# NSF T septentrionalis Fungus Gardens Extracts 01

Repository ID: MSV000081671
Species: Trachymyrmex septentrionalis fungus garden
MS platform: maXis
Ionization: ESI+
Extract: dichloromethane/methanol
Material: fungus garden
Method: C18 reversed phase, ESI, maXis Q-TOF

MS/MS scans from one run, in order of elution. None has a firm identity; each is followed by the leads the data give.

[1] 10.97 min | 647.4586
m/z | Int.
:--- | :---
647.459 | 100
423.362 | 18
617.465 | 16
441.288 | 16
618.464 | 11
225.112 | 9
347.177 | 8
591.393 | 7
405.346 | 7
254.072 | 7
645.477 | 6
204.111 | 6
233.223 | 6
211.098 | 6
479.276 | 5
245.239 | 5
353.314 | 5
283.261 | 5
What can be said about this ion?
Ion formula probably C42H64O3P+. This scan alone may not settle the call.

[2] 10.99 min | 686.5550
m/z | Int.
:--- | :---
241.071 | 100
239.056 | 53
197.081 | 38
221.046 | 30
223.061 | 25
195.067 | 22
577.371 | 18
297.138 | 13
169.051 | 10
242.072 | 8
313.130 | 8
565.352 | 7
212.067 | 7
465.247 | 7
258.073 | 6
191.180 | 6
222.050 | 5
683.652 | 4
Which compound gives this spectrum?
Ion formula probably C39H76NO8+. This scan alone may not settle the call. Confidence 0.82.
Annotated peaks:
  241.071 C11H13O6+
  239.056 C11H11O6+
  223.061 C11H11O5+
  197.081 C10H13O4+
  195.067 C13H9NO+•
  191.180 C14H23+

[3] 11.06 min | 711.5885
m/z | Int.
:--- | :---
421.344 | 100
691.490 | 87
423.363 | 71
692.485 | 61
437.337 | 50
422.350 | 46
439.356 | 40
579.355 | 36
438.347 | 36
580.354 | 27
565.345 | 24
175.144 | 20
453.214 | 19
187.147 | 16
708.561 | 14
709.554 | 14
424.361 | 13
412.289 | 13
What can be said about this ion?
Ion formula probably C46H79O5+. This scan alone may not settle the call. Much of the strong signal is not assigned to this ion.

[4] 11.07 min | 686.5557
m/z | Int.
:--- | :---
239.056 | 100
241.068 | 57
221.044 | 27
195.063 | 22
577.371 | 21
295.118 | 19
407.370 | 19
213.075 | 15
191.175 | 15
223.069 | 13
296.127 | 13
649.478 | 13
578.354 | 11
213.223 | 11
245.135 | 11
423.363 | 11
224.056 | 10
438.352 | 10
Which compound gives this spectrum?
Ion formula probably C39H76NO8+. This scan alone may not settle the call.

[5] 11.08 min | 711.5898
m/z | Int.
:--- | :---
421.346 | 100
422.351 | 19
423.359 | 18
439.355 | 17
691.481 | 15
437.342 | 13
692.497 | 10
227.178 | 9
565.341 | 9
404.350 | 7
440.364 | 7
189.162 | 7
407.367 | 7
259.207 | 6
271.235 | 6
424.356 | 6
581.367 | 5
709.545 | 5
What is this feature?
Ion formula probably C46H79O5+. Confidence 0.79.
Annotated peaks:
  439.355 C30H47O2+
  437.342 C30H45O2+
  421.346 C30H45O+
  407.367 C30H47+

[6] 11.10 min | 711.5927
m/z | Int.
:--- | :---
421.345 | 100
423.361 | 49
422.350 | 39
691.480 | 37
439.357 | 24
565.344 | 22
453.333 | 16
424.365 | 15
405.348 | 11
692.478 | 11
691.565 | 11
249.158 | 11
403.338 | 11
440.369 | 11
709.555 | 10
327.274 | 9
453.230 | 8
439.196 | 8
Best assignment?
Ion formula probably C46H79O5+.

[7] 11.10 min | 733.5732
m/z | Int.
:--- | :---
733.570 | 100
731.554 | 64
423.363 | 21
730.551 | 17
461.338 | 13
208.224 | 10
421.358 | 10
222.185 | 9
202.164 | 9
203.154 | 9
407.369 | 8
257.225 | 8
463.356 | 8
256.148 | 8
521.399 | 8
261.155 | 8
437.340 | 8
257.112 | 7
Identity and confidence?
Ion formula probably C46H78NaO5+. Another ion of the same compound would help confirm this.

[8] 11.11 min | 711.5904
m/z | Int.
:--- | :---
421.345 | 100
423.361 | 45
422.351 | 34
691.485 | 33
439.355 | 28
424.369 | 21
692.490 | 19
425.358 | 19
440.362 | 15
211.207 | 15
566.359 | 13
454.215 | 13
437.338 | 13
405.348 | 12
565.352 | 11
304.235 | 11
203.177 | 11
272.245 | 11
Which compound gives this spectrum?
Ion formula probably C46H79O5+.

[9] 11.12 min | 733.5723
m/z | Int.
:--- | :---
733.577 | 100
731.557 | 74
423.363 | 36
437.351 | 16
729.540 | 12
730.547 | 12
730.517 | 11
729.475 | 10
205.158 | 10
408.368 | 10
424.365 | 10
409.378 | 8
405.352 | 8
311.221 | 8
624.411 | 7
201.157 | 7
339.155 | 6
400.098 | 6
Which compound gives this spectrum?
Ion formula probably C46H78NaO5+. Another ion of the same compound would help confirm this.

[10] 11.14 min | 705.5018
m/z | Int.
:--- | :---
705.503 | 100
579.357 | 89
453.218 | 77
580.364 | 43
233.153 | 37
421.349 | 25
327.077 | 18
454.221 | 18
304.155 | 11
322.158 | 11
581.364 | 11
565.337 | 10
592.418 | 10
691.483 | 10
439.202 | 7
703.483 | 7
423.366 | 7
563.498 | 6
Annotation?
Ion formula probably C45H70O4P+. This scan alone may not settle the call. Confidence 0.71.
Annotated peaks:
  705.503 C45H70O4P+ precursor
  691.483 C44H68O4P+ loss of CH2
  579.357 C36H52O4P+ loss of C9H18
  453.218 C27H34O4P+
  439.202 C26H32O4P+
  327.077 C18H16O4P+
Candidates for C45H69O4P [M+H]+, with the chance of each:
  tris(4-nonylphenyl) phosphate, CCCCCCCCCc1ccc(OP(=O)(Oc2ccc(CCCCCCCCC)cc2)Oc2ccc(CCCCCCCCC)cc2)cc1 (5%)
  tris(2-nonylphenyl) phosphate, CCCCCCCCCc1ccccc1OP(=O)(Oc1ccccc1CCCCCCCCC)Oc1ccccc1CCCCCCCCC (5%)
  other (90%)

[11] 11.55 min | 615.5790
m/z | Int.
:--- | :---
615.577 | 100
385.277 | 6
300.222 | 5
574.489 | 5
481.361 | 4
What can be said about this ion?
Ion formula probably C38H76N2NaO2+. Another ion of the same compound would help confirm this.

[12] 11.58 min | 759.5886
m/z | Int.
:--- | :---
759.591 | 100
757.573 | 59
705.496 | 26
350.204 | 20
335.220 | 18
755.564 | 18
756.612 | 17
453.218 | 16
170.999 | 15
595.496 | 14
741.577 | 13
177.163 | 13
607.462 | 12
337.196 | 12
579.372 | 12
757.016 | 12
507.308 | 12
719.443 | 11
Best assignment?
Precursor loses H2O to 741.577. No formula scored well. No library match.

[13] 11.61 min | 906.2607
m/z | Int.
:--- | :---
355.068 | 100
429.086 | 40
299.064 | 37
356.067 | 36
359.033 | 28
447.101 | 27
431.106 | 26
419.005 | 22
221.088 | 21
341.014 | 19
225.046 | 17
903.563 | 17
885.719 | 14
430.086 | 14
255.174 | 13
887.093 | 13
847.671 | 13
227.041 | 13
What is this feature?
Reads as siloxane background ion. This scan alone may not settle the call. Confidence 0.93.

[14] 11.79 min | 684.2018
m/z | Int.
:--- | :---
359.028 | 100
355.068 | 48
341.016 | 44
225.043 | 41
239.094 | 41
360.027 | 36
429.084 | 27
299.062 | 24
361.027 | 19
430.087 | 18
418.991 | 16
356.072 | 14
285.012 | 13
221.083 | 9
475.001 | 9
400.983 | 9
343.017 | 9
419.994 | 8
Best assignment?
Reads as siloxane background ion. Confidence 0.95.

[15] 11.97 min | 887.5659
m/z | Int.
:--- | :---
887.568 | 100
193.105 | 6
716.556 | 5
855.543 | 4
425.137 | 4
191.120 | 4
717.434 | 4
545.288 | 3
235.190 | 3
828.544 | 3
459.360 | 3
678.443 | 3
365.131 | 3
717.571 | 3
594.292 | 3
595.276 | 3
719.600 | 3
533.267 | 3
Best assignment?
Ion formula probably C55H75N4O6+. This scan alone may not settle the call. Confidence 0.72.
Annotated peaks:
  887.568 C55H75N4O6+ precursor
  855.543 C54H71N4O5+ loss of CH4O
  828.544 C54H72N2O5+•
  717.434 C45H57N4O4+ loss of C10H18O2
  678.443 C47H56N3O+
  533.267 C36H37O4+
  365.131 C29H17+
  235.190 C12H27O4+

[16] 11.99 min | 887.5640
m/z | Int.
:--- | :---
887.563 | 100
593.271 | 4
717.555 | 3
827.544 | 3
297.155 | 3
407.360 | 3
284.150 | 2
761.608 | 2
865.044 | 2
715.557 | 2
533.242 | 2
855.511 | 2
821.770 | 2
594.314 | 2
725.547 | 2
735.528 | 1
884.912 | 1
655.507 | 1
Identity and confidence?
Ion formula probably C55H75N4O6+. This scan alone may not settle the call.

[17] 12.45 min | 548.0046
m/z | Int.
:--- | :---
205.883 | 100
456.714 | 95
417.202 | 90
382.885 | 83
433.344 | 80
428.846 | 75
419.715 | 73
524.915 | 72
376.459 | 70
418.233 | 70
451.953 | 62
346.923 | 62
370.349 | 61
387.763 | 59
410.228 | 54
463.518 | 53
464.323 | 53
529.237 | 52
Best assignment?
Reads as inorganic or metal-containing ion. Confidence 0.65.

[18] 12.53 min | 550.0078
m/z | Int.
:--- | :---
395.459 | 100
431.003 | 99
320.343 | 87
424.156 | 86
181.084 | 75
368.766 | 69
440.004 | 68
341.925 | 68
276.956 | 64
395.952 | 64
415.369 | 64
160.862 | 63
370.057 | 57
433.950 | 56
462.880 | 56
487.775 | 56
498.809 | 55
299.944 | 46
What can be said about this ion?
Reads as inorganic or metal-containing ion. Confidence 0.65.
